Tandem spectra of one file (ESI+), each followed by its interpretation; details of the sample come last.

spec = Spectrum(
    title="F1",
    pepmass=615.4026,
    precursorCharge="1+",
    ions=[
    (55.0549, 100, "C4H7+"),
    (67.0548, 42, "C5H7+"),
    (79.0547, 31, "C6H7+"),
    (83.0860, 92, "C6H11+"),
    (91.0546, 65, "C7H7+"),
    (95.0859, 35, "C7H11+"),
    (97.0651, 50, "C6H9O+"),
    (105.0702, 67, "C8H9+"),
    (107.0858, 54, "C8H11+"),
    (119.0857, 37, "C9H11+"),
    (131.0855, 33, "C10H11+"),
    (139.1116, 35, "C9H15O+"),
    (142.0776, 33, "C11H10+•"),
    (143.0854, 33, "C11H11+"),
    (145.1011, 33, "C11H13+"),
    (157.1011, 42, "C12H13+"),
    (169.1010, 32, "C13H13+"),
    (181.1222, 31, "C11H17O2+")
]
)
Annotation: Tentative composition C40H55O5+. tR 1055 s.

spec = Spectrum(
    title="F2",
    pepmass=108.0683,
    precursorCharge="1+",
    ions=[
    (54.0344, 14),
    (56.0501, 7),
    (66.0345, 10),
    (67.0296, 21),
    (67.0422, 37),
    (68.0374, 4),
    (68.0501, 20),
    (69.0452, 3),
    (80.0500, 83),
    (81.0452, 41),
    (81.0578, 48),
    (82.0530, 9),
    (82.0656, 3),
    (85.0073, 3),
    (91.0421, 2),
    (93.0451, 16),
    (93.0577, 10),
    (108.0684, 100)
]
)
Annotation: Mass differences fit HCN to 81.0578. Fragments with one fitting formula: 93.0451 C5H5N2+, 81.0452 C4H5N2+, 80.0500 C5H6N+, 68.0501 C4H6N+, 67.0296 C3H3N2+, 66.0345 C4H4N+, 56.0501 C3H6N+, 54.0344 C3H4N+. No confident formula. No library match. tR 1056 s.

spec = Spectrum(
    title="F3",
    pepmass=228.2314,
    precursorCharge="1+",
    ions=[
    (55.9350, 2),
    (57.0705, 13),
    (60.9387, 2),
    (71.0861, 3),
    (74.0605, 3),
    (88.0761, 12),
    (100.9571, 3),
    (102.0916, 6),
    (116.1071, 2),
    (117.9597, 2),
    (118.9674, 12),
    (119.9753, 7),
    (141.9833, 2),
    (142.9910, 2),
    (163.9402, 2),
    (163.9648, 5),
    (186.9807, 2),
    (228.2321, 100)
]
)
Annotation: [M+H]+ of C14H29NO; probably Tetradecanamide, CCCCCCCCCCCCCC(N)=O or a near isomer. tR 1056 s.

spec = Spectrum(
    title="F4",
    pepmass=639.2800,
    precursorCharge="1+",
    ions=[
    (209.1070, 16, "C14H13N2+"),
    (221.1070, 17, "C15H13N2+"),
    (223.1226, 21),
    (235.1222, 15),
    (237.1380, 15),
    (247.1226, 11),
    (261.1385, 12, "C18H17N2+"),
    (407.1858, 12, "C25H27O5+"),
    (509.2540, 27),
    (537.2490, 53),
    (551.2640, 20),
    (561.2487, 27, "C31H35N3O7+•"),
    (565.2440, 56, "C33H33N4O5+ loss of C3H6O2"),
    (569.2751, 100, "C33H37N4O5+ loss of C3H2O2"),
    (579.2598, 32, "C34H35N4O5+ loss of C2H4O2"),
    (597.2702, 85, "C34H37N4O6+ loss of C2H2O"),
    (607.2543, 15),
    (639.2809, 26, "C36H39N4O7+ (precursor)")
]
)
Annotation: C36H39N4O7+; most likely C36H38N4O7 as [M+H]+. No structure assigned. tR 1056 s.

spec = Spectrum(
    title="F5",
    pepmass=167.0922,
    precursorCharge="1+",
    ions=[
    (56.0501, 22, "C3H6N+ loss of C4H5N3O"),
    (59.0610, 17, "C2H7N2+ loss of C5H4N2O"),
    (68.0501, 16, "C4H6N+ loss of C3H5N3O"),
    (70.0657, 14, "C4H8N+ loss of C3H3N3O"),
    (81.0453, 9, "C4H5N2+ loss of C3H6N2O"),
    (82.0656, 16, "C5H8N+ loss of C2H3N3O"),
    (83.0609, 21, "C4H7N2+ loss of C3H4N2O"),
    (84.0561, 14, "C3H6N3+ loss of C4H5NO"),
    (85.0765, 11, "C4H9N2+ loss of C3H2N2O"),
    (98.0717, 12, "C4H8N3+ loss of C3H3NO"),
    (109.0763, 33, "C6H9N2+ loss of CH2N2O"),
    (111.0918, 10, "C6H11N2+ loss of CN2O"),
    (112.0872, 12, "C5H10N3+ loss of C2HNO"),
    (124.0870, 19, "C6H10N3+ loss of HNCO"),
    (125.0823, 100, "C5H9N4+ loss of C2H2O"),
    (126.1027, 12),
    (150.1025, 25),
    (167.0926, 20, "C7H11N4O+ (precursor)")
]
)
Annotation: C7H11N4O+; most likely C7H10N4O as [M+H]+. No structure assigned. Class: Organonitrogen compounds. tR 1057 s.
Candidates for C7H10N4O [M+H]+, with the chance of each: 0.09 CC(=O)Nc1nc(C)nc(C)n1 (in silico); 0.05 CC(=O)Nc1nnc(C)c(C)n1 (in silico); 0.04 N-(4-amino-2-methylpyrimidin-5-yl)acetamide, CC(=O)Nc1cnc(C)nc1N; 0.82 other

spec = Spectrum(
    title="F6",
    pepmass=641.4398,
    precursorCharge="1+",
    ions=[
    (55.0549, 26, "C4H7+"),
    (67.0548, 45, "C5H7+"),
    (79.0547, 67, "C6H7+"),
    (81.0704, 100, "C6H9+"),
    (83.0860, 18, "C6H11+"),
    (91.0547, 55, "C7H7+"),
    (93.0703, 39, "C7H9+"),
    (95.0495, 20, "C6H7O+"),
    (95.0860, 22, "C7H11+"),
    (105.0701, 36, "C8H9+"),
    (107.0858, 23, "C8H11+"),
    (109.0650, 29, "C7H9O+"),
    (119.0857, 28, "C9H11+"),
    (133.1011, 21, "C10H13+"),
    (145.1010, 16, "C11H13+"),
    (147.1167, 17, "C11H15+"),
    (275.2002, 98, "C18H27O2+"),
    (349.2370, 17, "C21H33O4+")
]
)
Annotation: C39H61O7+; most likely C39H60O7 as [M+H]+. No structure assigned. tR 1057 s.
Candidates for C39H60O7 [M+H]+, with the chance of each: 0.13 CCC=CCC1C(=O)C=CC1CCCCCCCC(=O)OCC(CO)OC(=O)CCCCCCCC1C=CC(=O)C1CC=CCC (in silico); 0.04 CCC=CCC1C(=O)C=CC1CCCCCCCC(=O)OCC(O)COC(=O)CCCCCCCC1C=CC(=O)C1CC=CCC (in silico); 0.83 other

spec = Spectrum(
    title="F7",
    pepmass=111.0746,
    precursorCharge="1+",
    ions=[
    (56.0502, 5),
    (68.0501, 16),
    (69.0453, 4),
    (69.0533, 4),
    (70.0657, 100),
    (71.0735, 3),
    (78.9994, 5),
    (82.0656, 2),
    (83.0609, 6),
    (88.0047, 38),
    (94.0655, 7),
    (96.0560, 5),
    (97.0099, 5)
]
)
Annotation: Tentative composition C5H8N3+. The selected precursor is its M+1 isotope peak. tR 1057 s.

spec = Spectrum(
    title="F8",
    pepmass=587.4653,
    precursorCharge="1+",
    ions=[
    (55.0549, 33, "C4H7+"),
    (67.0548, 100, "C5H7+"),
    (69.0704, 25, "C5H9+"),
    (79.0547, 66, "C6H7+"),
    (81.0704, 88, "C6H9+"),
    (91.0546, 53, "C7H7+"),
    (93.0703, 53, "C7H9+"),
    (95.0859, 58, "C7H11+"),
    (105.0701, 45, "C8H9+"),
    (107.0857, 29, "C8H11+"),
    (109.1014, 23, "C8H13+"),
    (119.0857, 36, "C9H11+"),
    (121.1013, 24, "C9H13+"),
    (131.0855, 25, "C10H11+"),
    (133.1012, 20, "C10H13+"),
    (135.1168, 16, "C10H15+"),
    (145.1011, 19, "C11H13+"),
    (587.4666, 17, "C37H63O5+ (precursor)")
]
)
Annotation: Tentative composition C37H63O5+. tR 1058 s.

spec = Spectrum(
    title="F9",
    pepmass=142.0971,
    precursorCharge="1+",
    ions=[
    (55.0549, 25, "C4H7+ loss of C2H5N3O"),
    (56.0501, 56, "C3H6N+ loss of C3H6N2O"),
    (59.0611, 81, "C2H7N2+ loss of C4H5NO"),
    (59.9309, 80),
    (60.0451, 19, "C2H6NO+ loss of C4H6N2"),
    (70.0657, 66, "C4H8N+ loss of C2H4N2O"),
    (83.0610, 53, "C4H7N2+ loss of C2H5NO"),
    (84.0812, 33, "C5H10N+ loss of CH2N2O"),
    (97.0764, 20, "C5H9N2+ loss of CH3NO"),
    (98.0717, 22, "C4H8N3+ loss of C2H4O"),
    (100.0509, 60, "C3H6N3O+ loss of C3H6"),
    (100.0873, 100, "C4H10N3+ loss of C2H2O"),
    (111.0920, 31),
    (112.0871, 50, "C5H10N3+ loss of CH2O"),
    (118.9675, 100),
    (124.0871, 20, "C6H10N3+ loss of H2O"),
    (125.1076, 31),
    (142.0974, 72, "C6H12N3O+ (precursor)")
]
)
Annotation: The ion is C6H12N3O+. tR 1059 s.

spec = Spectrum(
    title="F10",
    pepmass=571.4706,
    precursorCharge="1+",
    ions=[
    (55.0549, 98, "C4H7+"),
    (57.0705, 27, "C4H9+"),
    (67.0548, 100, "C5H7+"),
    (69.0704, 76, "C5H9+"),
    (79.0547, 75, "C6H7+"),
    (81.0704, 70, "C6H9+"),
    (83.0860, 64, "C6H11+"),
    (91.0546, 54, "C7H7+"),
    (93.0703, 66, "C7H9+"),
    (95.0495, 27, "C6H7O+"),
    (95.0859, 41, "C7H11+"),
    (97.1016, 44, "C7H13+"),
    (105.0701, 23, "C8H9+"),
    (107.0858, 36, "C8H11+"),
    (111.1170, 18, "C8H15+"),
    (119.0857, 20, "C9H11+"),
    (121.1013, 29, "C9H13+"),
    (135.1168, 20, "C10H15+")
]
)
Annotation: Tentative composition C37H63O4+. tR 1059 s.

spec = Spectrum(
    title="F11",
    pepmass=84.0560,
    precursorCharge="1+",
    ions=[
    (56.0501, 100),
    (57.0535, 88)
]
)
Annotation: C3H6N3+; most likely C3H5N3 as [M+H]+. No structure assigned. tR 1060 s.

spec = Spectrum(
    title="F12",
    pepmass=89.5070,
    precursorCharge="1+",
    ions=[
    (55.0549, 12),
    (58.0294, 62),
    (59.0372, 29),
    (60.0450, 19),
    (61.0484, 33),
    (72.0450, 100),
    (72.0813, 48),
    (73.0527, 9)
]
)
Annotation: No confident formula. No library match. tR 1061 s.

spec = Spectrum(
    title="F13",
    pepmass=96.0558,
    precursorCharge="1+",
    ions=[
    (54.0345, 77, "C3H4N+ loss of CH2N2"),
    (55.0297, 38, "C2H3N2+ loss of C2H3N"),
    (55.0378, 9),
    (55.0423, 29),
    (56.0501, 4, "C3H6N+ loss of CN2"),
    (67.0296, 5, "C3H3N2+ loss of CH3N"),
    (67.0423, 4),
    (68.0501, 34),
    (69.0453, 40, "C3H5N2+ loss of HCN"),
    (69.0534, 10),
    (69.0578, 5),
    (79.0378, 5),
    (79.0547, 5),
    (80.0500, 7),
    (81.0452, 49),
    (81.0578, 22),
    (94.0656, 5),
    (96.0560, 100, "C4H6N3+ (precursor)")
]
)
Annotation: Tentative composition C4H6N3+. tR 1063 s.
Candidates for C4H5N3 [M+H]+, with the chance of each: 0.14 2-aminopyrimidine, Nc1ncccn1; 0.86 other

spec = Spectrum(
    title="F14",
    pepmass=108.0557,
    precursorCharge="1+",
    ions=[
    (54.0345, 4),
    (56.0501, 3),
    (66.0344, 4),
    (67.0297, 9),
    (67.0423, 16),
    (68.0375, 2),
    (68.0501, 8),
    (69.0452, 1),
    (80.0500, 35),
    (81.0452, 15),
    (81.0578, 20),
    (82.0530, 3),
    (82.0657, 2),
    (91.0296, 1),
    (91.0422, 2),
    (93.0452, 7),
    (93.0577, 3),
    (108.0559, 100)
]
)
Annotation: C5H6N3+; most likely C5H5N3 as [M+H]+. No structure assigned. tR 1066 s.

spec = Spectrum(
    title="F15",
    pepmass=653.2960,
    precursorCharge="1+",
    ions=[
    (390.1832, 9, "C23H24N3O3+"),
    (391.1913, 19),
    (405.2071, 19),
    (406.2150, 11),
    (419.2224, 8, "C27H31O4+"),
    (420.2307, 8),
    (421.2382, 13),
    (433.2021, 8),
    (465.2284, 28),
    (480.2516, 12, "C27H34N3O5+ loss of C10H7NO2"),
    (503.2443, 17),
    (535.2705, 24),
    (561.2490, 13),
    (579.2599, 100, "C34H35N4O5+ loss of C3H6O2"),
    (593.2758, 14, "C35H37N4O5+ loss of C2H4O2"),
    (594.2821, 11),
    (621.2707, 17, "C36H37N4O6+ loss of CH4O"),
    (653.2968, 8, "C37H41N4O7+ (precursor)")
]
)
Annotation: C37H41N4O7+; most likely C37H40N4O7 as [M+H]+. No structure assigned. tR 1066 s.
Candidates for C37H40N4O7 [M+H]+, with the chance of each: 0.07 C=Cc1c2[nH]c(c1C)C=C1N=C(C(=C(O)C(=O)OC)C3=NC(=CC4=NC(=C2)C(C)=C4CC)C(C)=C3C(=O)OC)C(CCC(=O)OC)C1C; 0.04 C=Cc1c(C)c2cc3nc(c4c5nc(cc6[nH]c(cc1[nH]2)c(C)c6CC)C(C)=C5C(=O)OC4(OC)C(=O)OC)C(CCC(=O)OC)C3C; 0.89 other

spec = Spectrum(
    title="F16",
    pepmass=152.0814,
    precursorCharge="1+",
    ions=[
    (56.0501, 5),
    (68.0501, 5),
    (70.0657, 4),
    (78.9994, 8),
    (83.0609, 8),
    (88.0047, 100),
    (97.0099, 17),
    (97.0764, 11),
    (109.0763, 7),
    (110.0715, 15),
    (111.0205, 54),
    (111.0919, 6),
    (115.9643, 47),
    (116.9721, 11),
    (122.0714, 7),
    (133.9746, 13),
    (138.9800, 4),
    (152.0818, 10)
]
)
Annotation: The ion is C7H10N3O+. Another ion of the same compound would help confirm this. Some main peaks are unassigned, so the spectrum may be mixed. tR 1068 s.

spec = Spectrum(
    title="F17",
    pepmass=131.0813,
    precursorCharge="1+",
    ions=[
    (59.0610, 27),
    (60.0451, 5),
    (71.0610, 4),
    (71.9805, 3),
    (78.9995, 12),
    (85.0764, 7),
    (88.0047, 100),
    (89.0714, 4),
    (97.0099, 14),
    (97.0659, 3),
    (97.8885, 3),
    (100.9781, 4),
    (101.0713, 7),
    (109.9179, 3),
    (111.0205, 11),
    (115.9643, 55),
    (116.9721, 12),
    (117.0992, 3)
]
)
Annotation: Tentative composition C5H11N2O2+. Another ion of the same compound would help confirm this. Some main peaks are unassigned, so the spectrum may be mixed. tR 1068 s.

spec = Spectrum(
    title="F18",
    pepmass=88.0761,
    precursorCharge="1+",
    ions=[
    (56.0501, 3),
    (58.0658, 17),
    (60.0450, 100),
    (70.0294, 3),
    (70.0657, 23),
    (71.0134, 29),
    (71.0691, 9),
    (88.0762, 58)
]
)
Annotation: Mass differences fit H2O to 70.0657, C2H4 to 60.0450, CH2O to 58.0658. Fragments with one fitting formula: 70.0657 C4H8N+, 60.0450 C2H6NO+, 58.0658 C3H8N+. Often a marker: 70.0657 (proline immonium); isomers are possible. No confident formula. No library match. tR 1069 s.

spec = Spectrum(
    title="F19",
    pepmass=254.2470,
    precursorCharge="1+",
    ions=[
    (55.0549, 80, "C4H7+ loss of C12H25NO"),
    (57.0705, 52, "C4H9+ loss of C12H23NO"),
    (67.0548, 24, "C5H7+ loss of C11H25NO"),
    (69.0705, 100, "C5H9+ loss of C11H23NO"),
    (71.0861, 20, "C5H11+ loss of C11H21NO"),
    (79.0547, 19, "C6H7+ loss of C10H25NO"),
    (81.0704, 27, "C6H9+ loss of C10H23NO"),
    (83.0860, 63, "C6H11+ loss of C10H21NO"),
    (93.0703, 17, "C7H9+ loss of C9H23NO"),
    (95.0859, 22, "C7H11+ loss of C9H21NO"),
    (97.0653, 16, "C6H9O+ loss of C10H23N"),
    (97.1016, 40, "C7H13+ loss of C9H19NO"),
    (100.0761, 14, "C5H10NO+ loss of C11H22"),
    (121.1013, 17, "C9H13+ loss of C7H19NO"),
    (135.1168, 19, "C10H15+ loss of C6H17NO"),
    (219.2105, 28, "C16H27+ loss of H2O + NH3"),
    (237.2210, 17, "C16H29O+ loss of NH3"),
    (254.2475, 38, "C16H32NO+ (precursor)")
]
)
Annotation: A weak lead: FA 16:1 amide, C16H31NO, [M+H]+. tR 1069 s.

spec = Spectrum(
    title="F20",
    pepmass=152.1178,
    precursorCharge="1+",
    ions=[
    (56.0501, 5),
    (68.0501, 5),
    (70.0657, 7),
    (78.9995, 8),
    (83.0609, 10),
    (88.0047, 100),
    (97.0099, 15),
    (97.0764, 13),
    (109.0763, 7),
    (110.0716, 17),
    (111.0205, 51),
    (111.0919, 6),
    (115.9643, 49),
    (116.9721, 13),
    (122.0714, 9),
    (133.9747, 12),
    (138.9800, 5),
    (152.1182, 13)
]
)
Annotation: Tentative composition C8H14N3+. Some main peaks are unassigned, so the spectrum may be mixed. tR 1070 s.

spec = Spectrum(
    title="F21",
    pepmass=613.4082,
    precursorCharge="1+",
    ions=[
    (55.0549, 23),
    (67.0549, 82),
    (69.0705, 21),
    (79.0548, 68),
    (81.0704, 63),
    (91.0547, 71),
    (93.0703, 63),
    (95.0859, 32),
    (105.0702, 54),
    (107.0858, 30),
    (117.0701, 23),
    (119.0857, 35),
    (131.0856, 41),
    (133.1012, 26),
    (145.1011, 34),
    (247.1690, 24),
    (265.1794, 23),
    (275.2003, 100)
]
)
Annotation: Ranked ion formulas (unconfirmed): C37H57O7+ (score 0.83, explains 96%). The first would be C37H56O7 as [M+H]+. Assuming C37H57O7+: main product ions: 275.2003 C18H27O2+, 247.1690 C16H23O2+, 145.1011 C11H13+, 133.1012 C10H13+, 131.0856 C10H11+, 119.0857 C9H11+, 117.0701 C9H9+, 107.0858 C8H11+, 105.0702 C8H9+, 95.0859 C7H11+, 93.0703 C7H9+, 91.0547 C7H7+, 81.0704 C6H9+, 79.0548 C6H7+, 69.0705 C5H9+, 67.0549 C5H7+, 55.0549 C4H7+. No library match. tR 1070 s.

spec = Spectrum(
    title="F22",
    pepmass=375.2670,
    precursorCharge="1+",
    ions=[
    (67.0548, 28, "C5H7+"),
    (79.0547, 42, "C6H7+"),
    (81.0704, 39, "C6H9+"),
    (91.0546, 71, "C7H7+"),
    (93.0702, 50, "C7H9+"),
    (95.0495, 46, "C6H7O+"),
    (95.0859, 26, "C7H11+"),
    (105.0701, 100, "C8H9+"),
    (107.0857, 30, "C8H11+"),
    (117.0700, 21, "C9H9+"),
    (119.0856, 65, "C9H11+"),
    (121.1012, 37, "C9H13+"),
    (131.0854, 32, "C10H11+"),
    (133.1011, 29, "C10H13+"),
    (142.0776, 29, "C11H10+•"),
    (143.0854, 30, "C11H11+"),
    (145.1010, 45, "C11H13+"),
    (157.1010, 32, "C12H13+")
]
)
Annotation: Tentative composition C27H35O+. tR 1071 s.
Candidates, with the chance of each: 0.13 3-hydroxy-10'-apo-alpha-carotenal, CC(C=CC=O)=CC=CC=C(C)C=CC=C(C)C=CC1C(C)=CC(O)CC1(C)C as [M+H-H2O]+; 0.09 CC(C=CC=O)=CC=CC=C(C)C=CC=C(C)C=CC1C(C)=CC=CC1(C)C as [M+H]+ (in silico); 0.78 other

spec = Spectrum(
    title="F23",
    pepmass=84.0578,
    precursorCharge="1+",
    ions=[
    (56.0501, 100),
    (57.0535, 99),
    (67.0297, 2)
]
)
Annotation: C3H6N3+; most likely C3H5N3 as [M+H]+. No structure assigned. tR 1073 s.

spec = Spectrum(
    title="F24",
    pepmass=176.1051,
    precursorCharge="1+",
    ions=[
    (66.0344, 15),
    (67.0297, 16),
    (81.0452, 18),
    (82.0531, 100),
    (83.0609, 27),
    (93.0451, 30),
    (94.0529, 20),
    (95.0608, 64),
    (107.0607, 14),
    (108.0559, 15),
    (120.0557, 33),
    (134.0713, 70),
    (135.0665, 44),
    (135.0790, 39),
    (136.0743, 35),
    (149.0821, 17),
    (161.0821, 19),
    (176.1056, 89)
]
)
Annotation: Fragments with one fitting formula: 134.0713 C7H8N3+, 120.0557 C6H6N3+, 108.0559 C5H6N3+, 107.0607 C6H7N2+, 83.0609 C4H7N2+, 66.0344 C4H4N+. No confident formula. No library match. tR 1074 s.

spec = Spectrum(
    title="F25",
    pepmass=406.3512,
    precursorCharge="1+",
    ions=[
    (71.0736, 8),
    (77.0392, 11, "C6H5+"),
    (86.0969, 13),
    (89.0601, 76),
    (95.0495, 30, "C6H7O+"),
    (105.0451, 10),
    (133.0860, 44),
    (151.0967, 7, "C6H15O4+"),
    (152.0621, 16),
    (153.0698, 11),
    (175.0154, 13),
    (177.1120, 8),
    (195.1225, 68, "C8H19O5+"),
    (233.0359, 11),
    (251.0463, 100),
    (254.8003, 5),
    (344.0330, 5),
    (346.9319, 5)
]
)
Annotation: Tentative composition C22H48NO5+. The call may need more than this one scan. tR 1074 s.
Candidates for C22H44O5 [M+NH4]+, with the chance of each: 0.34 2-[2-(2-hydroxyethoxy)ethoxy]ethyl hexadecanoate, CCCCCCCCCCCCCCCC(=O)OCCOCCOCCO; 0.66 other

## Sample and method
Organism: Arabidopsis thaliana
Mass spectrometer: Q Exactive
Study design: Arabidopsis thaliana wild type (Col) and a sulfotransferase 2a (st2a) mutant were wounded and leaves sampled 0 to 6 hours afterwards. Plants were grown under ambient light or far-red enriched light, to study how genotype and light affect the wound response metabolome.
Preparation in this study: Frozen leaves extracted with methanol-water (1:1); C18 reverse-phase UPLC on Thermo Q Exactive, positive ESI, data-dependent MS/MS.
Extract: methanol-water (1:1)
Genotype: wild type (Col)
Method: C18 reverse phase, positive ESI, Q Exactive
Treatment: wounding
Time: 3 h after wounding
Material: leaves
Setting: ambient light
Dataset: Athaliana WT mutant 0-6h positive mode
